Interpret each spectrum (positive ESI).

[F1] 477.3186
Tall (over 25%): 477.3180 [C26H46NaO6+ precursor] / 417.2962 / 311.2944 [C20H39O2+] | Medium (5 to 25%): 435.3232 / 417.3373 / 95.0856 [C7H11+] / 81.0699 [C6H9+] / 57.0702 [C4H9+] | Short (up to 5%): 418.2917 / 357.3127 / 109.1011 [C8H13+] / 97.1013 / 85.1012 / 83.0855 / 71.0856 [C5H11+] / 69.0700 [C5H9+]
Assignment: Likely formula C26H46O6 ([M+Na]+, ion C26H46NaO6+). This ion alone may not settle the call. Confidence 0.90. Observed at 543 s.

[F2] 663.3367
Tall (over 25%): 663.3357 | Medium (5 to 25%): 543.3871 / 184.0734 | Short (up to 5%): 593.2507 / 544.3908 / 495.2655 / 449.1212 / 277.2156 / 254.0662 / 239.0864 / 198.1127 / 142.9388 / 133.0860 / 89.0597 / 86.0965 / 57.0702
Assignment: By mass alone: 133.0860 C6H13O3+, 89.0597 C4H9O2+, 57.0702 C4H9+. No confident formula. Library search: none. Observed at 406 s.

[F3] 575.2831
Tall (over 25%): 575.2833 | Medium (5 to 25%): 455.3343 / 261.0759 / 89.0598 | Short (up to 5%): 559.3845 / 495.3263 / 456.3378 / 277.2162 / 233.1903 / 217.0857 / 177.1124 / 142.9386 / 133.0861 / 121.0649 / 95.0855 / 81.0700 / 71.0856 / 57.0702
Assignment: Losses from the precursor: SO3 to 495.3263. By mass alone: 133.0861 C6H13O3+, 121.0649 C8H9O+, 95.0855 C7H11+, 89.0598 C4H9O2+, 81.0700 C6H9+, 71.0856 C5H11+, 57.0702 C4H9+. No confident formula. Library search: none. Observed at 405 s.

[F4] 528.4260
Tall (over 25%): 391.3948 [C27H51O+] / 373.3841 [C27H49+] / 347.3307 [C24H43O+] / 137.1326 [C10H17+] / 135.1169 [C10H15+] / 123.1169 [C9H15+] / 111.1169 [C8H15+] / 109.1013 [C8H13+] / 97.1013 [C7H13+] / 95.0856 [C7H11+] / 83.0856 [C6H11+] / 81.0700 [C6H9+] / 69.0700 [C5H9+] / 67.0544 [C5H7+] | Medium (5 to 25%): 391.3553 / 329.3203 / 121.1013 [C9H13+] / 57.0702 [C4H9+]
Assignment: Likely formula C30H54O6 ([M+NH4]+, ion C30H58NO6+). Confidence 0.82. Observed at 595 s.

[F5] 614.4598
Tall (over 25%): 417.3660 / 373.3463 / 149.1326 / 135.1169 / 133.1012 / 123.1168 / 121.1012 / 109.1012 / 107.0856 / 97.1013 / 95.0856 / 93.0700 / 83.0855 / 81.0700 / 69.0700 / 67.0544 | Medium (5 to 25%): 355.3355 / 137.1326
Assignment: By mass alone: 149.1326 C11H17+, 137.1326 C10H17+, 135.1169 C10H15+, 133.1012 C10H13+, 123.1168 C9H15+, 121.1012 C9H13+, 109.1012 C8H13+, 107.0856 C8H11+, 97.1013 C7H13+, 95.0856 C7H11+, 93.0700 C7H9+, 83.0855 C6H11+, 81.0700 C6H9+, 69.0700 C5H9+, 67.0544 C5H7+. Tentative formulas, best first: C38H64NO3S+ 0.09. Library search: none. Observed at 574 s.

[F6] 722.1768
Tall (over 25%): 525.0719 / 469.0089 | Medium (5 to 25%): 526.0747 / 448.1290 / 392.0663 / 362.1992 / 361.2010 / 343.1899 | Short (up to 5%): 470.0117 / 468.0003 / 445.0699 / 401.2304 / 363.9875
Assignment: No confident formula. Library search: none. Observed at 280 s.

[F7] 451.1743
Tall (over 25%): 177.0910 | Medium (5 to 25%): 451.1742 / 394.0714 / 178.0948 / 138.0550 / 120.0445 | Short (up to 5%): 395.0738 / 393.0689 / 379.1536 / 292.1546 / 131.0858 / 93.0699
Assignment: By mass alone: 138.0550 C7H8NO2+. Tentative formulas, best first: C18H31N2O9S+ 0.13. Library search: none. Observed at 360 s.

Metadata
Source: Alternaria
Acquired on: Q Exactive
Study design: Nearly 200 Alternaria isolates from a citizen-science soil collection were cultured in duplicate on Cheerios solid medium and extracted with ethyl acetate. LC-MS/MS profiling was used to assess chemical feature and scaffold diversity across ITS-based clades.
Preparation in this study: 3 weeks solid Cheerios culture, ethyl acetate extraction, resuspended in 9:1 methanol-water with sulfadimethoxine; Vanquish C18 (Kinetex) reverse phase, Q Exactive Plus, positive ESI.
Time: 3 weeks
Material: fungal culture extract
Extract: ethyl acetate
Method: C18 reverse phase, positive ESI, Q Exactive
Project: Chemical and Genetic Fungal Diversity
Tags: LCMS, ALTERNARIA
